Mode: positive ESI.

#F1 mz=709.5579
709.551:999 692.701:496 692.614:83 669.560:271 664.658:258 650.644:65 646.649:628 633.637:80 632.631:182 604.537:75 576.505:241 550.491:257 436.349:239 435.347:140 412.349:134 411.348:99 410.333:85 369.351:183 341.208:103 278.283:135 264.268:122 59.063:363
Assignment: Tentative composition C47H74NaO3+. Another ion of the same compound would help confirm this. Retention time: 542 s.

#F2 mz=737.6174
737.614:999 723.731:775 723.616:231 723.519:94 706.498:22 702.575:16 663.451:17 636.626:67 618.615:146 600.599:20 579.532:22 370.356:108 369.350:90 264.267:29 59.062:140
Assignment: Tentative composition C47H81N2O4+. Another ion of the same compound would help confirm this. Retention time: 526 s.

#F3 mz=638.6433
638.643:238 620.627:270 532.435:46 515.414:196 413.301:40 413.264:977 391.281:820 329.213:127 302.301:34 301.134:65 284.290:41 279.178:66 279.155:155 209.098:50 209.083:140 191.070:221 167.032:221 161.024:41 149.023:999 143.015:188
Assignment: Ion formula C41H84NO3+; adduct and structure open. Some main peaks are unassigned, so the spectrum may be mixed. Retention time: 536 s.

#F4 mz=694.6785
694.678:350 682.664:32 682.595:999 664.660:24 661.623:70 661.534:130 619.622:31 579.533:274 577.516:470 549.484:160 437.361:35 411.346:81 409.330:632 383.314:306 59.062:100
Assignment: Likely inorganic or metal-containing ion. A better scan would help confirm this. Confidence 0.66. Retention time: 531 s.

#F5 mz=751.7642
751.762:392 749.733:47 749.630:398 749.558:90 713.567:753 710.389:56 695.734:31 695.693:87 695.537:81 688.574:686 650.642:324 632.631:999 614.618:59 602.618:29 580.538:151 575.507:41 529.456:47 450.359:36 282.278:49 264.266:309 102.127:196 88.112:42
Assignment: Tentative composition C48H99N2O3+. Some main peaks are unassigned, so the spectrum may be mixed. Retention time: 539 s.

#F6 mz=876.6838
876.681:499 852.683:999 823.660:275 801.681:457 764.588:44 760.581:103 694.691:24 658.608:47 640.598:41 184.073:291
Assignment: Tentative composition C52H95NO7P+. Retention time: 522 s.

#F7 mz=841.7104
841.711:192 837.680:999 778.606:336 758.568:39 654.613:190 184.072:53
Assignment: Tentative composition C49H98N2O6P+. Some main peaks are unassigned, so the spectrum may be mixed. Retention time: 514 s.

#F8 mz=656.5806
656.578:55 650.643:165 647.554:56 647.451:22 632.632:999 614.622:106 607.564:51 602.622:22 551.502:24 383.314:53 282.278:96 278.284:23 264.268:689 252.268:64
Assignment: Tentative composition C39H78NO6+. Some main peaks are unassigned, so the spectrum may be mixed. Retention time: 534 s.

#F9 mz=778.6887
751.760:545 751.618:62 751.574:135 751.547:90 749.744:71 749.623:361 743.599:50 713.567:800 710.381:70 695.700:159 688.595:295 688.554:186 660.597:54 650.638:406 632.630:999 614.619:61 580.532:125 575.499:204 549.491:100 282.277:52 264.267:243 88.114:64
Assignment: Tentative composition C48H92NO6+. Retention time: 539 s.

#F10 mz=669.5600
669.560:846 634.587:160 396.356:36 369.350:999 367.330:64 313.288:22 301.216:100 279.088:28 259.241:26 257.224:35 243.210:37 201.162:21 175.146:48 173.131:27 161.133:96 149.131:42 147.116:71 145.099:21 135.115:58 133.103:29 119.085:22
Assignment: Ion C47H73O2+, likely [M+H]+ of C47H72O2; structure open. Confidence 0.75. Retention time: 541 s.
Candidates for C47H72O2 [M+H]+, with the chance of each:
- CC(C=CC1=C(C)CCCC1(C)C)=CC=CC(C)=CC(=O)OC1CCC2(C)C(=CCC3C2CCC2(C)C(C(C)CCCC(C)C)CCC32)C1: 26%
- CC(C=CC1=C(C)CCCC1(C)C)=CC=CC(C)=CC(=O)OC1CCC2(C)C(=CCC3C4CC(C(C)CCCC(C)C)CC4(C)CCC32)C1: 11%
- other: 63%
Peak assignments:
- 669.560 precursor
- 369.350 C27H45+
- 301.216 C20H29O2+
- 175.146 C13H19+
- 147.116 C11H15+
- 135.115 C10H15+

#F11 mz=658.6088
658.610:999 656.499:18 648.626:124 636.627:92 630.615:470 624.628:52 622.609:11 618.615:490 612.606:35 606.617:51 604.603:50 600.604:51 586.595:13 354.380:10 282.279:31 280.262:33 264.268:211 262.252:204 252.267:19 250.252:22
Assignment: Tentatively the lipid Cer 41:1;O2 (C41H81NO3, [M+Na]+). Confidence 0.68. Retention time: 521 s.
Peak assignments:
- 658.610 precursor
- 630.615 C40H81NNaO2+ (loss of CO)
- 612.606 C40H79NNaO+ (loss of CH2O2)
- 606.617 C40H80NO2+ (loss of CHNaO)
- 604.603 C40H78NO2+ (loss of CH3NaO)
- 282.279 C18H36NO+
- 264.268 C18H34N+
- 250.252 C17H32N+

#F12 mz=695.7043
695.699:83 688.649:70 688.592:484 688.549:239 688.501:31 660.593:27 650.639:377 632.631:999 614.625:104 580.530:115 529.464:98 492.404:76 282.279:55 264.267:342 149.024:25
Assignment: Tentative composition C44H91N2O3+. Confidence 0.69. Retention time: 538 s.
Peak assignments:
- 695.699 precursor
- 650.639 C42H84NO3+ (loss of C2H7N)
- 632.631 C42H82NO2+ (loss of C2H9NO)
- 614.625 C42H80NO+ (loss of C2H11NO2)
- 282.279 C18H36NO+
- 264.267 C18H34N+

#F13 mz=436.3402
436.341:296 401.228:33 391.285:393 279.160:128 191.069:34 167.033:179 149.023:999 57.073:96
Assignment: Ion C26H46NO4+, likely [M+NH4]+ of C26H42O4; structure open. Class: Benzene and substituted derivatives. A better scan would help confirm this. Confidence 0.86. Retention time: 528 s.
Peak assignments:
- 436.341 precursor
- 391.285 C24H39O4+ (loss of C2H7N)
- 279.160 C16H23O4+
- 167.033 C8H7O4+
- 149.023 C8H5O3+

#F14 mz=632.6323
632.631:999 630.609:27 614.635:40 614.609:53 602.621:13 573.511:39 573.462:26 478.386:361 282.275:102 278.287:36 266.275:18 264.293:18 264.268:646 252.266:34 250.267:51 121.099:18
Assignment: Tentative composition C42H82NO2+. A better scan would help confirm this. Confidence 0.75. Retention time: 533 s.
Peak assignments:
- 632.631 precursor
- 264.268 C18H34N+

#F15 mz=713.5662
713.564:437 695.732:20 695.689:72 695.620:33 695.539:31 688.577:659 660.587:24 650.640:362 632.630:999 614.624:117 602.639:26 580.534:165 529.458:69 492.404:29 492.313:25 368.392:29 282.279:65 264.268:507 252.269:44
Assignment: Tentative composition C40H77N2O8+. Some main peaks are unassigned, so the spectrum may be mixed. Retention time: 538 s.

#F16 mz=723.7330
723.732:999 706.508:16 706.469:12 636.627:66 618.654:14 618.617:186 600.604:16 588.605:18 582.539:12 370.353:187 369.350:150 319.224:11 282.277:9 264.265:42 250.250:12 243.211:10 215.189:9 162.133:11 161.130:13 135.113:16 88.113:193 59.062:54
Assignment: Small ions: 88.113 C5H14N+. Formula candidates: C46H95N2O3+, score 0.34. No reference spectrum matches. Retention time: 526 s.

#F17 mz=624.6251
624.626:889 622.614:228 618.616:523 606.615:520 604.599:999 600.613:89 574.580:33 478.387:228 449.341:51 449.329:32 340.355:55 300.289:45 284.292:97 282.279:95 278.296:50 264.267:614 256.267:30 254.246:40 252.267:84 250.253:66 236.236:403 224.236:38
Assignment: Ion formula C40H82NO3+; adduct and structure open. Retention time: 520 s.

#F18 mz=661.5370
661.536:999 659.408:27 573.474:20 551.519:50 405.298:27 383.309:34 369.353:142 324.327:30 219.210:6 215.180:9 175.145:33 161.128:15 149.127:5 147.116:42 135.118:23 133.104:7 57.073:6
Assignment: Ion formula C39H74NaO6+; adduct and structure open. Another ion of the same compound would help confirm this. Retention time: 531 s.

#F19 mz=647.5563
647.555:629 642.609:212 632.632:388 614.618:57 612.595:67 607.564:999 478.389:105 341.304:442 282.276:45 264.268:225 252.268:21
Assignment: Tentative composition C39H76NaO5+. Retention time: 533 s.
Peak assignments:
- 647.555 precursor
- 341.304 C21H41O3+

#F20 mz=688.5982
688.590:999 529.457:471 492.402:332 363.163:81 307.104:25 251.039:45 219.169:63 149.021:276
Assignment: Likely inorganic or metal-containing ion. A better scan would help confirm this. Confidence 0.78. Retention time: 538 s.

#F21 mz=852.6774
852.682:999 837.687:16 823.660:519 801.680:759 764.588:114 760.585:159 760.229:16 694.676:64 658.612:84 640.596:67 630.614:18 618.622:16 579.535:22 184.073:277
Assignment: Tentative composition C50H95NO7P+. A better scan would help confirm this. Confidence 0.66. Retention time: 522 s.
Peak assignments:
- 852.682 precursor
- 823.660 C49H92O7P+ (loss of CH3N)
- 764.588 C45H83NO6P+ (loss of C5H12O)
- 658.612 C43H80NO3+
- 184.073 C5H15NO4P+

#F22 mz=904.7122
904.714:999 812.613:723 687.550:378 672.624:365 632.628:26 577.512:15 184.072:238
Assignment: Tentative composition C54H99NO7P+. A better scan would help confirm this. Retention time: 535 s.

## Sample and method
Organism: Homo sapiens
Material: plasma
Dataset: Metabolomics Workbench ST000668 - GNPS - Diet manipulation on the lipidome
